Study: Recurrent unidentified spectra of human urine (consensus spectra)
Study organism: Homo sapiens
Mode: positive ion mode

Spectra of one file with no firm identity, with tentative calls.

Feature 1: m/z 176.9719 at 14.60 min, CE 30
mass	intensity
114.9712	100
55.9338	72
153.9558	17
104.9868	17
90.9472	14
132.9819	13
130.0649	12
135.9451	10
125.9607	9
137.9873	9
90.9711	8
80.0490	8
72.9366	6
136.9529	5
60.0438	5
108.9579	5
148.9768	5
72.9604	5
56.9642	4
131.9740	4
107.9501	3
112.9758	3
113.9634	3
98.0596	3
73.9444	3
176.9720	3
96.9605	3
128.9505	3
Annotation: Likely inorganic or metal-containing ion. (p = 0.80)

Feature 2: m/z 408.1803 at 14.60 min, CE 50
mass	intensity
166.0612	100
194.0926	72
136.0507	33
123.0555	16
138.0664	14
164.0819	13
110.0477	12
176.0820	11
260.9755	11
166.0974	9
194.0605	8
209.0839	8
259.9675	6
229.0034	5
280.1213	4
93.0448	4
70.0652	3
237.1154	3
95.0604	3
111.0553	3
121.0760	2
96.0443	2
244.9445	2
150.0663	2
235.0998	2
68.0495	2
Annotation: Small ions: 166.0974 C8H12N3O+, 138.0664 C6H8N3O+, 123.0555 C6H7N2O+. Ranked ion formulas (unconfirmed): C16H30N3O7S+ (89% of fragment height).

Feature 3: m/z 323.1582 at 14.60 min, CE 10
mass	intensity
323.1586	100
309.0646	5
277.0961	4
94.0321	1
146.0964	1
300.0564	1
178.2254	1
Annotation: The ion is C14H24N2NaO5+. This scan alone may not settle the call.

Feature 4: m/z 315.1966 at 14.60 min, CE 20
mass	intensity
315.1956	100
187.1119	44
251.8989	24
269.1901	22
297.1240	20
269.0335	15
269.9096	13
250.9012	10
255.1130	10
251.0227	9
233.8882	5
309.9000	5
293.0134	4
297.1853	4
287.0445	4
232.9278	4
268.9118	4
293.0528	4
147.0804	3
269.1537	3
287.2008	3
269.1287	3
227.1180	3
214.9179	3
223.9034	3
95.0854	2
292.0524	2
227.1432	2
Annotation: [M+H]+ of C20H26O3; a weak lead is CC(C)c1ccc2c(c1)C(=O)CC1C(C)(C(=O)O)CCCC21C or something close to it.

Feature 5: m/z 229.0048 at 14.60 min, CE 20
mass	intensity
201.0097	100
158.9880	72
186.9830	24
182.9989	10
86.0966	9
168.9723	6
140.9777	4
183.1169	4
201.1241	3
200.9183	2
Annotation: Losses from the precursor: CO to 201.0097.

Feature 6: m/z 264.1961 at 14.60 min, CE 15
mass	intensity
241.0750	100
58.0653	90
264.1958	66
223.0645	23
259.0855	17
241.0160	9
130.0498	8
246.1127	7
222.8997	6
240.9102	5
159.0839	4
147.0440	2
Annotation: The ion is C16H26NO2+.

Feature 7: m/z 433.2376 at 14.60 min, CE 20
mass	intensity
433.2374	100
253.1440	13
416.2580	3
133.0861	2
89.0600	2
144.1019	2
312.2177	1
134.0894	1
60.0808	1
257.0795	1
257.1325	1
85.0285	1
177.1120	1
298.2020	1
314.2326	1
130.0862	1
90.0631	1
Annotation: Best ion formula, uncertain: C20H37N2O6S+. (p = 0.74).
Fragment ions: 60.0808 C3H10N+ | 85.0285 C4H5O2+ | 89.0600 C4H9O2+ | 130.0862 C6H12NO2+ | 133.0861 C6H13O3+ | 144.1019 C7H14NO2+ | 177.1120 C8H17O4+ | 253.1440 C14H21O4+ | 257.1325 C12H21N2O2S+ | 298.2020 C16H28NO4+ | 312.2177 C17H30NO4+ | 314.2326 C17H32NO4+ | 433.2374 C20H37N2O6S+ precursor
Chance of each structure for C20H36N2O6S [M+H]+: CCCCCC=CC(CC(=O)OC(CC(=O)[O-])C[N+](C)(C)C)SCC(N)C(=O)O (in silico) 10% | CCCCCC=CC(CC(=O)OC(CCC(=O)[O-])[N+](C)(C)C)SCC(N)C(=O)O (in silico) 5% | not listed 85%

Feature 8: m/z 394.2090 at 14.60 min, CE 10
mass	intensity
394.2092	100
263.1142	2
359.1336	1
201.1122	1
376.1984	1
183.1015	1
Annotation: Likely formula C18H27N5O5 ([M+H]+, ion C18H28N5O5+). (p = 0.83).
Fragment ions: 183.1015 C10H15O3+ | 201.1122 C10H17O4+ | 263.1142 C12H15N4O3+ | 376.1984 C18H26N5O4+ | 394.2092 C18H28N5O5+ precursor
Chance of each structure for C18H27N5O5 [M+H]+: CCC(C)C(NC(=O)CCCCn1c(=O)c2c(ncn2C)n(C)c1=O)C(=O)O (in silico) 8% | CC(C)CC(NC(=O)C(Cc1cnc[nH]1)NC(=O)C1CCCN1C=O)C(=O)O (in silico) 3% | not listed 89%

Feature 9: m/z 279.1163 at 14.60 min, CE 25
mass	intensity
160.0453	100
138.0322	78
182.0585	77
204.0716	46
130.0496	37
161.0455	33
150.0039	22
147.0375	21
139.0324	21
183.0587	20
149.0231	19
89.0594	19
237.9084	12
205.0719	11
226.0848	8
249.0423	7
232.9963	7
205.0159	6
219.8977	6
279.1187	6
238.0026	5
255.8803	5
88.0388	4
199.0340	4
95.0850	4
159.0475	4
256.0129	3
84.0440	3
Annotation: Best ion formula, uncertain: C14H19N2O2S+. The call may need more than this one scan. Much of the strong signal is not assigned to this ion.

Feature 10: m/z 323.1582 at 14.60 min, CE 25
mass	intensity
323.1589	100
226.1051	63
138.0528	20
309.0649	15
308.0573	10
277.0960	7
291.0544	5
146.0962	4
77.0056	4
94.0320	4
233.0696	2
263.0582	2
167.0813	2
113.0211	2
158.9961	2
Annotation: Likely formula C14H24N2O5 ([M+Na]+, ion C14H24N2NaO5+). Likely class: Carboxylic acids and derivatives. This scan alone may not settle the call. (p = 0.90).
Fragment ions: 138.0528 C5H9NNaO2+ | 146.0962 C10H12N+ | 226.1051 C9H17NNaO4+ | 323.1589 C14H24N2NaO5+ precursor
Chance of each structure for C14H24N2O5 [M+Na]+: CC(C)CC(NC(C)C(=O)N1CCCC1C(=O)O)C(=O)O 6% | CCC(C)C(NC(=O)C(C)O)C(=O)N1CCCC1C(=O)O (in silico) 3% | CC(C)CC(NC(=O)C(C)O)C(=O)N1CCCC1C(=O)O (in silico) 3% | not listed 88%

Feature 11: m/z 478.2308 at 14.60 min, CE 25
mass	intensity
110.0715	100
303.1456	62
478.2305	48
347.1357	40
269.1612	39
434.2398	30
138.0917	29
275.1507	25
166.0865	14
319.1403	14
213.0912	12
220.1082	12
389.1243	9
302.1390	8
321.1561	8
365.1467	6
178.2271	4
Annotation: Losses from the precursor: C8H13NO5 to 275.1507. Small ions: 166.0865 C9H12NO2+, 138.0917 C8H12NO+, 110.0715 C5H8N3+.

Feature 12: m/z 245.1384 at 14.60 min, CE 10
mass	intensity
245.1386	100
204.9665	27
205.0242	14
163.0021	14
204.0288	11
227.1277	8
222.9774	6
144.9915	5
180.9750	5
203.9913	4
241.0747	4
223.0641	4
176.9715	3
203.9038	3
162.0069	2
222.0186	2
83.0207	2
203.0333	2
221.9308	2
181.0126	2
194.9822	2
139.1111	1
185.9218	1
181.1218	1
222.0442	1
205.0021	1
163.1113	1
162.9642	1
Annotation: Best ion formula, uncertain: C12H21O5+. This scan alone may not settle the call.

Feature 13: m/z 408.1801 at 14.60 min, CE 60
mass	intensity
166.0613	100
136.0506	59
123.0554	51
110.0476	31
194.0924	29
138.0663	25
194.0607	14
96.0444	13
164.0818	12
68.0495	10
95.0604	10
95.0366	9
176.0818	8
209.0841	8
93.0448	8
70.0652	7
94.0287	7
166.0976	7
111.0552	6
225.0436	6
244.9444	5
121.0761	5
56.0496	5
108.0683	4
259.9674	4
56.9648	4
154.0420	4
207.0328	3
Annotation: Small ions: 166.0976 C8H12N3O+, 164.0818 C8H10N3O+, 138.0663 C6H8N3O+, 123.0554 C6H7N2O+, 111.0552 C5H7N2O+, 96.0444 C5H6NO+, 95.0604 C5H7N2+, 94.0287 C5H4NO+, 93.0448 C5H5N2+, 70.0652 C4H8N+, 68.0495 C4H6N+. Ranked ion formulas (unconfirmed): C16H30N3O7S+ (100% of fragment height).

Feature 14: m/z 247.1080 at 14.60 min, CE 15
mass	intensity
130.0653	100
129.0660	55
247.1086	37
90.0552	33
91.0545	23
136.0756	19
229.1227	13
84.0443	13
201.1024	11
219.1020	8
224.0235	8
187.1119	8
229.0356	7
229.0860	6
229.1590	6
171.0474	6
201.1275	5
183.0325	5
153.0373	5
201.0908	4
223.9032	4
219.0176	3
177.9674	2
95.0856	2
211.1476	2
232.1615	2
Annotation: [M+H]+ of C13H14N2O3; a weak lead is Indole-3-acetyl-L-alanine, CC(NC(=O)Cc1c[nH]c2ccccc12)C(=O)O or something close to it. Likely class: Carboxylic acids and derivatives. (p = 0.57).
Fragment ions: 84.0443 C4H6NO+ | 90.0552 C3H8NO2+ | 91.0545 C7H7+ | 129.0660 C5H9N2O2+ | 130.0653 C9H8N+ | 136.0756 C8H10NO+ | 201.1024 C12H13N2O+ | 247.1086 C13H15N2O3+ precursor
Chance of each structure for C13H14N2O3 [M+H]+: Indole-3-acetyl-L-alanine, CC(NC(=O)Cc1c[nH]c2ccccc12)C(=O)O 22% | not listed 78%

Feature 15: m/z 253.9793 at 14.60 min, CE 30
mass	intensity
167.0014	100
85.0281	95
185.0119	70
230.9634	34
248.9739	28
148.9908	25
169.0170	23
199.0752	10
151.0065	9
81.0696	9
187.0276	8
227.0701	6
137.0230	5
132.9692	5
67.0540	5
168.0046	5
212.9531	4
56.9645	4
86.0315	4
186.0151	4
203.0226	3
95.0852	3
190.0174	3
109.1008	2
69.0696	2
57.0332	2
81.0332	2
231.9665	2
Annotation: Likely metal adduct ion. (p = 0.60)

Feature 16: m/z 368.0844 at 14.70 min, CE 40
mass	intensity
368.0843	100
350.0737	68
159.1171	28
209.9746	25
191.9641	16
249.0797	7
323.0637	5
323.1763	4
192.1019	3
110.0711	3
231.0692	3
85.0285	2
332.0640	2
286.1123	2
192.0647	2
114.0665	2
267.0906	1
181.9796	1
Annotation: Losses from the precursor: H2O to 350.0737. Small ions: 159.1171 C12H15+.

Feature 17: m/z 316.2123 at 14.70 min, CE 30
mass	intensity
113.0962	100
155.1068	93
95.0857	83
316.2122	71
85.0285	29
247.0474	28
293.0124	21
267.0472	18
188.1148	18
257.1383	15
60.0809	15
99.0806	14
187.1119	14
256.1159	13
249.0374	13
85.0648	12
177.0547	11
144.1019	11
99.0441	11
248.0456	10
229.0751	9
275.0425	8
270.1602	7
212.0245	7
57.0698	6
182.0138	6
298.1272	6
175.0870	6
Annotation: Likely formula C16H29NO5 ([M+H]+, ion C16H30NO5+). (p = 0.82).
Fragment ions: 57.0698 C4H9+ | 60.0809 C3H10N+ | 85.0285 C4H5O2+ | 85.0648 C5H9O+ | 95.0857 C7H11+ | 99.0441 C5H7O2+ | 99.0806 C6H11O+ | 113.0962 C7H13O+ | 144.1019 C7H14NO2+ | 155.1068 C9H15O2+ | 187.1119 C13H15O+ | 257.1383 C13H21O5+ | 316.2122 C16H30NO5+ precursor

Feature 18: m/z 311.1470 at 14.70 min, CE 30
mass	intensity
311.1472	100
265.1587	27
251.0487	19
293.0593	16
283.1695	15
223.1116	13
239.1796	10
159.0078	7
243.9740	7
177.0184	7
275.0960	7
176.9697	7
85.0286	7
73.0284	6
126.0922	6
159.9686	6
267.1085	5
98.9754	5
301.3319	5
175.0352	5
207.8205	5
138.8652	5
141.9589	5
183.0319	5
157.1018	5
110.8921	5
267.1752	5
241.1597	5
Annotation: Small ions: 157.1018 C12H13+, 85.0286 C4H5O2+, 73.0284 C3H5O2+.

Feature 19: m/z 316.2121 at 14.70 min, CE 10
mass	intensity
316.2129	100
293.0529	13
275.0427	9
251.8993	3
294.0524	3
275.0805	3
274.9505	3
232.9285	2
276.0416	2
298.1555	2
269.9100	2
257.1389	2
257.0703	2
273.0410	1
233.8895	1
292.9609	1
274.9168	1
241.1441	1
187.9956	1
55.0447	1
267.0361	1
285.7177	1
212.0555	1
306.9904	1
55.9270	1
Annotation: The ion is C16H30NO5+. This scan alone may not settle the call.
